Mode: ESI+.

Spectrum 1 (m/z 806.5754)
(806.5726) 100 = precursor
(146.9815) 70
(623.5034) 69
(747.4984) 44 = C43H72O8P+
(184.0721) 32 = C5H15NO4P+
(748.5116) 31
(601.5251) 26
(624.5103) 21
(602.5218) 12
(86.0976) 9 = C5H12N+
(749.4974) 9
(465.2460) 8
(625.5056) 7
(633.5142) 6
(685.6110) 6 = C45H81O4+
(636.5143) 6
(467.2477) 5
(185.0794) 5 = C9H13O4+
-> Best ion formula, uncertain: C46H81NO8P+. A better scan would help confirm this. RT = 600 s

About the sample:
Source given for the study: food metagenome
Mass spectrometer: maXis
Study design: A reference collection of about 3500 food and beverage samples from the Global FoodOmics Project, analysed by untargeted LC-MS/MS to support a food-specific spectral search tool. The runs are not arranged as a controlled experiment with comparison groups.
Material: food and beverage
Method: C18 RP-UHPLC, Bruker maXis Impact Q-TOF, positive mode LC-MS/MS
Extract: ethanol
Project: Global Foodomics dataset 3500
